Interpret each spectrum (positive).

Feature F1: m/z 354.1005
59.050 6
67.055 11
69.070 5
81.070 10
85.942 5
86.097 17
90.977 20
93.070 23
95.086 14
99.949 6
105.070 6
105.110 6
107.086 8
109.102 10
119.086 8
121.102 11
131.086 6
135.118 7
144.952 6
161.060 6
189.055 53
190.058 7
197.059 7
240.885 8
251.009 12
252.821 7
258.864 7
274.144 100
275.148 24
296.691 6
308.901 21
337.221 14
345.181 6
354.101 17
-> Likely formula C16H19NO6S ([M+H]+, ion C16H20NO6S+). This scan alone may not settle the call. (p = 0.90). Retention time: 281 s.
Fragment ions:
  354.101 precursor
  274.144 C16H20NO3+ loss of SO3
  197.059 C13H9O2+ loss of C3H11NO4S
  189.055 C11H9O3+ loss of C5H11NO3S
  161.060 C10H9O2+ loss of C6H11NO4S
  135.118 C10H15+
  131.086 C10H11+
  121.102 C9H13+
  119.086 C9H11+
  109.102 C8H13+
  107.086 C8H11+
  105.070 C8H9+
  95.086 C7H11+
  93.070 C7H9+
  86.097 C5H12N+
  81.070 C6H9+
  69.070 C5H9+
  67.055 C5H7+
  59.050 C3H7O+
Structure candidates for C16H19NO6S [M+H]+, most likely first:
  O=C(C=CC=Cc1ccc(O)c(OS(=O)(=O)O)c1)N1CCCCC1 (in silico): 0.08
  O=C(C=CC=Cc1ccc(OS(=O)(=O)O)c(O)c1)N1CCCCC1 (in silico): 0.06
  not listed: 0.86

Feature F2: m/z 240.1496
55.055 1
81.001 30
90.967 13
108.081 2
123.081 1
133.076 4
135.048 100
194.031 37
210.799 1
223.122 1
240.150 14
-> Tentative composition C15H18N3+. Much of the strong signal is not assigned to this ion. Retention time: 176 s.

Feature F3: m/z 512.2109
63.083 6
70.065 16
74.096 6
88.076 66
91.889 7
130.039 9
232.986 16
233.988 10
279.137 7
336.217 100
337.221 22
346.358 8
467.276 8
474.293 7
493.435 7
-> By mass alone: 88.076 C4H10NO+, 74.096 C4H12N+, 70.065 C4H8N+. Formula: undetermined. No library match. Retention time: 208 s.

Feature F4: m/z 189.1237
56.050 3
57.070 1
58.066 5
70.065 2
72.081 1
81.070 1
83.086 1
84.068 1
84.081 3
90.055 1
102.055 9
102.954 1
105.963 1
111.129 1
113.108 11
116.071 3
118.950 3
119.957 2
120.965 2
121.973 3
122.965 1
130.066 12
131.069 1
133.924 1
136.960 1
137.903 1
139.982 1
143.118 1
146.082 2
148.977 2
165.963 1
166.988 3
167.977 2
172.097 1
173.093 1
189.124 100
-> Likely formula C8H16N2O3 ([M+H]+, ion C8H17N2O3+). (p = 0.79). Retention time: 229 s.
Fragment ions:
  189.124 precursor
  173.093 C7H13N2O3+ loss of CH4
  172.097 C8H14NO3+ loss of NH3
  146.082 C6H12NO3+ loss of C2H5N
  143.118 C7H15N2O+ loss of CH2O2
  116.071 C5H10NO2+ loss of C3H7NO
  113.108 C6H13N2+ loss of C2H4O3
  102.055 C4H8NO2+ loss of C4H9NO
  90.055 C3H8NO2+ loss of C5H9NO
  84.081 C5H10N+ loss of C3H7NO3
  83.086 C6H11+ loss of C2H6N2O3
  81.070 C6H9+ loss of C2H8N2O3
  72.081 C4H10N+ loss of C4H7NO3
  70.065 C4H8N+ loss of C4H9NO3
  58.066 C3H8N+ loss of C5H9NO3
  57.070 C4H9+ loss of C4H8N2O3
  56.050 C3H6N+ loss of C5H11NO3

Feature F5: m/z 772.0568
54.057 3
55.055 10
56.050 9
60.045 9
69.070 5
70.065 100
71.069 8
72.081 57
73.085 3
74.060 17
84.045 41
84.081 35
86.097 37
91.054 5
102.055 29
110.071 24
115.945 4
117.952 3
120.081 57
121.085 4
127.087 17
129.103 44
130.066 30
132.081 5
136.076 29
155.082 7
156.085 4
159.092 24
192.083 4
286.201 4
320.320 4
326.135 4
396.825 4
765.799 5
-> By mass alone: 159.092 C10H11N2+, 155.082 C7H11N2O2+, 136.076 C8H10NO+, 130.066 C9H8N+, 129.103 C6H13N2O+, 127.087 C6H11N2O+, 120.081 C8H10N+, 110.071 C5H8N3+, 102.055 C4H8NO2+, 86.097 C5H12N+, 84.081 C5H10N+, 84.045 C4H6NO+, 74.060 C3H8NO+, 72.081 C4H10N+, 70.065 C4H8N+. Formula: undetermined. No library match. Retention time: 224 s.

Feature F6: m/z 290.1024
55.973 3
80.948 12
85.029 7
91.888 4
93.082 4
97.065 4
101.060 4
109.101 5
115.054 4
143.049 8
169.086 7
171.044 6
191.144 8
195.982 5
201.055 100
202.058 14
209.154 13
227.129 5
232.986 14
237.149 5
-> Tentative composition C15H16NO5+. (p = 0.88). Retention time: 214 s.
Fragment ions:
  201.055 C12H9O3+ loss of C3H7NO2
  171.044 C11H7O2+ loss of C4H9NO3
  169.086 C9H13O3+ loss of C6H3NO2
  143.049 C10H7O+ loss of C5H9NO4
  115.054 C9H7+ loss of C6H9NO5
  101.060 C5H9O2+ loss of C10H7NO3
  97.065 C6H9O+ loss of C9H7NO4
  85.029 C4H5O2+

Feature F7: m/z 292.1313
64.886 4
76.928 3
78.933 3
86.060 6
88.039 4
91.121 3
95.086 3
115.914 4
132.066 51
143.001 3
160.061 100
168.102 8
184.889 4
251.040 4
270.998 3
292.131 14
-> Tentative composition C17H19NNaO2+. Another ion of the same compound would help confirm this. Much of the strong signal is not assigned to this ion. Retention time: 267 s.

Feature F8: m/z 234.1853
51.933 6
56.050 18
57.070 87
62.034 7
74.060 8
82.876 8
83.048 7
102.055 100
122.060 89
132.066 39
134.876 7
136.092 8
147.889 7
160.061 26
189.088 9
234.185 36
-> Tentative composition C15H24NO+. (p = 0.75). Retention time: 318 s.
Fragment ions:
  234.185 precursor
  122.060 C7H8NO+ loss of C8H16
  74.060 C3H8NO+ loss of C12H16
  57.070 C4H9+ loss of C11H15NO
  56.050 C3H6N+ loss of C12H18O

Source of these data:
Sample origin: Homo sapiens
Instrument: Q Exactive
Study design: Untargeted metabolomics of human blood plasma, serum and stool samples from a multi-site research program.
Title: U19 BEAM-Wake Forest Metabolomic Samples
Tags: Serum, Plasma, Fecal
Accession: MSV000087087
